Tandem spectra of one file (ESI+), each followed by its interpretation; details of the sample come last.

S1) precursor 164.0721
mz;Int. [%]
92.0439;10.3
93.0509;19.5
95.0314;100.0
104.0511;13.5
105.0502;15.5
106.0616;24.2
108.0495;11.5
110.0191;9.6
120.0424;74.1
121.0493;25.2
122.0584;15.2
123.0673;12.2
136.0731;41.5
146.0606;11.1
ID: Tentative composition C9H10NO2+. Much of the strong signal is not assigned to this ion. It comes off at 6.6 min.

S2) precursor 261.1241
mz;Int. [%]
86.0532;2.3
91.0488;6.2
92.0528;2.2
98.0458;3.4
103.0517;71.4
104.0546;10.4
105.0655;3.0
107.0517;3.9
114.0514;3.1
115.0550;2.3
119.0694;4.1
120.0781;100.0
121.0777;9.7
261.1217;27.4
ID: Tentative composition C14H17N2O3+. Estimated probability 0.79. It comes off at 6.8 min.
Peak assignments: 91.0488: C2H7N2O2+; 119.0694: C5H11O3+; 261.1217: precursor

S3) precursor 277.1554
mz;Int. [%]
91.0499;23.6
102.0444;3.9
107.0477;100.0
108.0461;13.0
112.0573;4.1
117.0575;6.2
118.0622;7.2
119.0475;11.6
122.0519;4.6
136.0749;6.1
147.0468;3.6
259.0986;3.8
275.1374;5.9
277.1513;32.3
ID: [M+H]+ of C15H20N2O3; probably Cyclo(Tyr-Leu), CC(C)CC1NC(=O)C(Cc2ccc(O)cc2)NC1=O or a near isomer. Estimated probability 0.77. It comes off at 7.1 min.
Peak assignments: 91.0499: C2H7N2O2+; 107.0477: C7H7O+; 119.0475: C8H7O+; 136.0749: C8H10NO+; 277.1513: precursor
Ranked candidates for C15H20N2O3 [M+H]+: Cyclo(Tyr-Leu), CC(C)CC1NC(=O)C(Cc2ccc(O)cc2)NC1=O 36%; CCC(C)C1NC(=O)C(Cc2ccc(O)cc2)NC1=O 14%; not listed 50%

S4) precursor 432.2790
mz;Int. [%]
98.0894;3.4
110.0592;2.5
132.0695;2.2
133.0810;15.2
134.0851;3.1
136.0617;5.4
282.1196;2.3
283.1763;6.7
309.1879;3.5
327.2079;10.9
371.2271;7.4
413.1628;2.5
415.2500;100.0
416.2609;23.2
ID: Tentatively Nonaethylene glycol, OCCOCCOCCOCCOCCOCCOCCOCCOCCO (C18H38O10, [M+NH4]+). A better scan would help confirm this. Estimated probability 0.61. It comes off at 7.1 min.
Peak assignments: 371.2271: C16H35O9+ loss of C2H7NO; 415.2500: C18H39O10+ loss of NH3
Ranked candidates for C18H38O10 [M+NH4]+: Nonaethylene glycol, OCCOCCOCCOCCOCCOCCOCCOCCOCCO 61%; not listed 39%

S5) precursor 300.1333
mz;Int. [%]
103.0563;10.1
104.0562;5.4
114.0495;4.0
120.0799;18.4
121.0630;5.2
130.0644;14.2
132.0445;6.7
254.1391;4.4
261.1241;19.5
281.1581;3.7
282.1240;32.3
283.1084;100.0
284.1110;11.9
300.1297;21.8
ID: C16H18N3O3+; most likely C16H17N3O3 as [M+H]+. No structure assigned. A better scan would help confirm this. Estimated probability 0.86. It comes off at 7.3 min.
Peak assignments: 120.0799: C8H10N+; 130.0644: C9H8N+; 132.0445: C8H6NO+; 261.1241: C14H17N2O3+ loss of C2HN; 282.1240: C16H16N3O2+ loss of H2O; 283.1084: C16H15N2O3+ loss of NH3; 300.1297: precursor
Ranked candidates for C16H17N3O3 [M+H]+: O=C1C2CC3(O)c4ccccc4NC3N2C(=O)C2CCCN12 39%; not listed 61%

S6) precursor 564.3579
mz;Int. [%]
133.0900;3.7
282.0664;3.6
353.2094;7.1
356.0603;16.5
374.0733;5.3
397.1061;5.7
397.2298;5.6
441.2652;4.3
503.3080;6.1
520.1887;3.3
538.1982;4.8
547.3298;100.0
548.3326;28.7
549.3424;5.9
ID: Likely dodecaethylene glycol, OCCOCCOCCOCCOCCOCCOCCOCCOCCOCCOCCOCCO (C24H50O13, [M+NH4]+). Likely class: Organooxygen compounds. A better scan would help confirm this. Estimated probability 0.72. It comes off at 8.3 min.
Peak assignments: 503.3080: C22H47O12+ (*OCCOCCOCCOCCOCCOCCOCCOCCOCCOCCOCCO); 547.3298: C24H51O13+ loss of NH3
Ranked candidates for C24H50O13 [M+NH4]+: dodecaethylene glycol, OCCOCCOCCOCCOCCOCCOCCOCCOCCOCCOCCOCCO 72%; not listed 28%

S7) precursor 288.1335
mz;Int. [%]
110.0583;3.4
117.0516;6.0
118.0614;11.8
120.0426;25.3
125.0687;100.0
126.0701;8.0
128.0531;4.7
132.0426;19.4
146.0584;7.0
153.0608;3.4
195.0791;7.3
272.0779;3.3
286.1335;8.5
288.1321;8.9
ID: Tentative composition C15H18N3O3+. Estimated probability 0.80. It comes off at 8.4 min.
Peak assignments: 118.0614: C3H8N3O2+; 120.0426: C7H6NO+; 125.0687: C6H9N2O+; 132.0426: C8H6NO+; 146.0584: C9H8NO+; 195.0791: C14H11O+ loss of CH7N3O2; 288.1321: precursor

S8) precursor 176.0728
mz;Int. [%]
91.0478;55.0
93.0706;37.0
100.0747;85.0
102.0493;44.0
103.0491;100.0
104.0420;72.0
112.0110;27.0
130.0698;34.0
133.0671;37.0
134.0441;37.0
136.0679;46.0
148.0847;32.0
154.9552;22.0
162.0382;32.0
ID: Neutral losses: HNCO to 133.0671. By mass alone: 93.0706 C7H9+. Formula: undetermined. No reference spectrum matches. It comes off at 8.6 min.

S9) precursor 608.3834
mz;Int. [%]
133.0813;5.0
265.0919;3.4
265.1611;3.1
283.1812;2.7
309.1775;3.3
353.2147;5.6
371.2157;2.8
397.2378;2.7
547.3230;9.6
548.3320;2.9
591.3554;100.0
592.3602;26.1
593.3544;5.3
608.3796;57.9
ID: Likely HO-PEG13-OH, OCCOCCOCCOCCOCCOCCOCCOCCOCCOCCOCCOCCOCCO (C26H54O14, [M+NH4]+). Estimated probability 0.72. It comes off at 8.6 min.
Peak assignments: 591.3554: C26H55O14+ loss of NH3; 608.3796: precursor
Ranked candidates for C26H54O14 [M+NH4]+: HO-PEG13-OH, OCCOCCOCCOCCOCCOCCOCCOCCOCCOCCOCCOCCOCCO 72%; not listed 28%

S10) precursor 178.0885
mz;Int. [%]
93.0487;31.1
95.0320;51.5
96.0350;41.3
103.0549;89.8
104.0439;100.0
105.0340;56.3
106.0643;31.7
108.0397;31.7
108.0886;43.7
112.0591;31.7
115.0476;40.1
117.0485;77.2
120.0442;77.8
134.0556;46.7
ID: Neutral losses: C2H5NO2 to 103.0549. Formula: undetermined. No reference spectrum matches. It comes off at 8.9 min.

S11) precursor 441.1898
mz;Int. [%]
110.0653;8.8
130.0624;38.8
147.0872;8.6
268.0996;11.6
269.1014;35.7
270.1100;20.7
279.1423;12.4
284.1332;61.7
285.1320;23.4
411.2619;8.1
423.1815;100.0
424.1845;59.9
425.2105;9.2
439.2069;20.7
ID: Ranked ion formulas (unconfirmed): C24H26N4NaO3+, score 0.09. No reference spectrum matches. It comes off at 9.5 min.

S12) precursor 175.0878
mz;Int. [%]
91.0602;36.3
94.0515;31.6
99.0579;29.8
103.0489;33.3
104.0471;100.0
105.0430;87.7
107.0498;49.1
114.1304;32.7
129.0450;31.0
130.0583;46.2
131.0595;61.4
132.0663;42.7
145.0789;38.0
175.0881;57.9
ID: Neutral losses: C2H6O to 129.0450. Formula: undetermined. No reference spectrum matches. It comes off at 9.7 min.

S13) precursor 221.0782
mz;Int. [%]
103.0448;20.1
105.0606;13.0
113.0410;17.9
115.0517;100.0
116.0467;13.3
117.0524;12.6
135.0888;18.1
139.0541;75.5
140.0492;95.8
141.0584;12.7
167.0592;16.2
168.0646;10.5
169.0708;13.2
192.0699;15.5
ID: By mass alone: 117.0524 C5H9O3+. Formula: undetermined. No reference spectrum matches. It comes off at 9.7 min.

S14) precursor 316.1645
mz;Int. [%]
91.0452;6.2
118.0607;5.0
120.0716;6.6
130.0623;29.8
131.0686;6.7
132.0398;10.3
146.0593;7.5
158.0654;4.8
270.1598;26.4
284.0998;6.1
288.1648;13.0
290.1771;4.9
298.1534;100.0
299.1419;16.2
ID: C17H22N3O3+; most likely C17H21N3O3 as [M+H]+. No structure assigned. Estimated probability 0.84. It comes off at 10.6 min.
Peak assignments: 118.0607: C3H8N3O2+; 132.0398: C3H6N3O3+; 146.0593: C9H8NO+; 270.1598: C16H20N3O+ loss of CH2O2; 298.1534: C17H20N3O2+ loss of H2O
Ranked candidates for C17H21N3O3 [M+H]+: CC(C)CC1NC(=O)C2CC3(O)c4ccccc4NC3N2C1=O 15%; not listed 85%

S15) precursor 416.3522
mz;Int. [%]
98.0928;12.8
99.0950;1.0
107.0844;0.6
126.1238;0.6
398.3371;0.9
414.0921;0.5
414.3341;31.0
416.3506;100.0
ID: Ion formula C27H46NO2+; adduct and structure open. It comes off at 11.0 min.

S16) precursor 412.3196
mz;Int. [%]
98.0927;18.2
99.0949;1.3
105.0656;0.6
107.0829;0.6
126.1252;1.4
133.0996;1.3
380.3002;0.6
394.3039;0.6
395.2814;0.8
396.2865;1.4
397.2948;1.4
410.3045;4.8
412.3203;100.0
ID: Ion formula C27H42NO2+; adduct and structure open. It comes off at 11.2 min.

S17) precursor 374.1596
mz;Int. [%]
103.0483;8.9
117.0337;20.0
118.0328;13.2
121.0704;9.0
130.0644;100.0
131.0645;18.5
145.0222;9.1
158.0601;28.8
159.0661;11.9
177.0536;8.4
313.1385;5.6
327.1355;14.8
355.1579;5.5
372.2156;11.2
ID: C20H24NO6+; most likely C20H23NO6 as [M+H]+. No structure assigned. A better scan would help confirm this. Estimated probability 0.76. It comes off at 11.4 min.
Peak assignments: 117.0337: C8H5O+; 130.0644: C9H8N+; 158.0601: C10H8NO+; 177.0536: C10H9O3+; 313.1385: C19H21O4+ loss of CH3NO2
Ranked candidates for C20H23NO6 [M+H]+: COc1cc(C=CC(=O)NCCc2cc(OC)c(O)c(OC)c2)ccc1O 14%; COc1cc(C=CC(=O)NC(CO)Cc2ccc(O)c(OC)c2)ccc1O 3%; not listed 83%

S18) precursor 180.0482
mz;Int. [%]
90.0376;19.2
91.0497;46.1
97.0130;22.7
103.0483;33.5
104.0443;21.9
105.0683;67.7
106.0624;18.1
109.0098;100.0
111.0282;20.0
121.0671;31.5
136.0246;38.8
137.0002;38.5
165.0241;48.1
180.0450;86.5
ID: C9H10NOS+; most likely C9H9NOS as [M+H]+. No structure assigned. Much of the strong signal is not assigned to this ion. It comes off at 12.3 min.

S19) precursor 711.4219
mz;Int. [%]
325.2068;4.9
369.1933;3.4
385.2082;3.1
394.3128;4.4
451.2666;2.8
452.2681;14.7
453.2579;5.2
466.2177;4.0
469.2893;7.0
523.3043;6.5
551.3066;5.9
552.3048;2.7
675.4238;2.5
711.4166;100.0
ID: Ranked ion formulas (unconfirmed): C40H59N2O9+, score 0.15. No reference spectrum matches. It comes off at 12.5 min.

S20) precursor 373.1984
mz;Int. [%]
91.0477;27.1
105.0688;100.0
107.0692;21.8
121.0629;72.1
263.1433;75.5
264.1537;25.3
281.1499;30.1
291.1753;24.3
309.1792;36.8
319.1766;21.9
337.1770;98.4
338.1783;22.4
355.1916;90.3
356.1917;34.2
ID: Neutral losses: 2 H2O to 337.1770, CH2O2 + H2O to 309.1792. By mass alone: 107.0692 C4H11O3+. Formula: undetermined. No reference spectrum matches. It comes off at 13.5 min.

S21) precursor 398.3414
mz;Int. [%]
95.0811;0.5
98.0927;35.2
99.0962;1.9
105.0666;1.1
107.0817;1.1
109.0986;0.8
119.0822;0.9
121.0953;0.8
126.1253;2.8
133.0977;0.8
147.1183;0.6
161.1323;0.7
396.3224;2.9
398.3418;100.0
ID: Ion formula C27H44NO+; adduct and structure open. It comes off at 13.9 min.

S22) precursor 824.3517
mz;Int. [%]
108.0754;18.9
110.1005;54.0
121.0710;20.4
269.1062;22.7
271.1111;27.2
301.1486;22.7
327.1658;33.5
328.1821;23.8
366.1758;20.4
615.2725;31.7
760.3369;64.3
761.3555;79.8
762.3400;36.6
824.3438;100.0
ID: Neutral losses: CH2O2 + H2O to 760.3369. Formula: undetermined. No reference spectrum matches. It comes off at 14.0 min.

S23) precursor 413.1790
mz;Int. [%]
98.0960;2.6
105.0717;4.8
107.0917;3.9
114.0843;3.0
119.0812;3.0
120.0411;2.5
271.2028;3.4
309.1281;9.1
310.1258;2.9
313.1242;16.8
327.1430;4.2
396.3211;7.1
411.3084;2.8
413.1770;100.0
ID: By mass alone: 98.0960 C6H12N+. Formula: undetermined. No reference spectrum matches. It comes off at 14.6 min.

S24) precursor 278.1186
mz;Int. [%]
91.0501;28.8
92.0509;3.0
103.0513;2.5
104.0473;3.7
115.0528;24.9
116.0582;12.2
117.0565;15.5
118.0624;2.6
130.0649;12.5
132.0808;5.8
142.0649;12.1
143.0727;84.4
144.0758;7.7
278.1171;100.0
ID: Tentative composition C18H16NO2+. Estimated probability 0.80. It comes off at 14.7 min.
Peak assignments: 104.0473: C7H6N+; 115.0528: C9H7+; 130.0649: C9H8N+; 132.0808: C9H10N+; 142.0649: C10H8N+; 278.1171: precursor

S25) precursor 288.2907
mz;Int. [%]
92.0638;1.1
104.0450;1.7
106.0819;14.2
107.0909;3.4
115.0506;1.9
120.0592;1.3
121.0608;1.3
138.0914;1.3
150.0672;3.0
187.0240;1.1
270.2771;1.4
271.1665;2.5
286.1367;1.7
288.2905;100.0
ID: Tentative composition C17H38NO2+. A better scan would help confirm this. It comes off at 15.2 min.

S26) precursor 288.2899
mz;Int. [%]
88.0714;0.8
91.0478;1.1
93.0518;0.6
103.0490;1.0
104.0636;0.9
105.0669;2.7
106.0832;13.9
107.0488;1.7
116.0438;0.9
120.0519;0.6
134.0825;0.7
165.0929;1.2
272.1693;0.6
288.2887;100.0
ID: Tentative composition C17H38NO2+. A better scan would help confirm this. It comes off at 15.2 min.

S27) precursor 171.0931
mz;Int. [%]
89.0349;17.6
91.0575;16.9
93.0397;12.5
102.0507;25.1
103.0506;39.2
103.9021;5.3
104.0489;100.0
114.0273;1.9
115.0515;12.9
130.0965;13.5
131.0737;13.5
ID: Tentative composition C11H11N2+. A better scan would help confirm this. Much of the strong signal is not assigned to this ion. It comes off at 15.3 min.

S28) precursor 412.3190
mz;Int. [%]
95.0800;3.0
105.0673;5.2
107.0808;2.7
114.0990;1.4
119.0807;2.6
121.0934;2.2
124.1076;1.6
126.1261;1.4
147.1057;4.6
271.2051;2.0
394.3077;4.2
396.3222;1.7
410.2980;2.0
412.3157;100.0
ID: Neutral losses: H2O to 394.3077. By mass alone: 126.1261 C8H16N+. Formula: undetermined. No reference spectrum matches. It comes off at 15.4 min.

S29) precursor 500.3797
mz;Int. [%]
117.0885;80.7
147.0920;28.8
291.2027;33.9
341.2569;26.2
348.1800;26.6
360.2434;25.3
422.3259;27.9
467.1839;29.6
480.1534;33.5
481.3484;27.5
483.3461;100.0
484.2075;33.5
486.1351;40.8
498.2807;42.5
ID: Formula: undetermined. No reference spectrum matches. It comes off at 15.7 min.

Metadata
Organism or sample type: Bacteria (unidentified marine isolate)
Acquired on: micrOTOF-Q II
Preparation in this study: Cultures in A1 liquid medium extracted with ethyl acetate; reverse phase C18 LC-MS on micrOTOF-Q II, electrospray positive mode.
Material: bacterial culture extract
Insecticidal activity class: C
Extract: ethyl acetate
Medium: A1 liquid medium
Method: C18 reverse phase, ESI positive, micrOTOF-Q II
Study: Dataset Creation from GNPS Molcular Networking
Tags: Marine, Bacteria
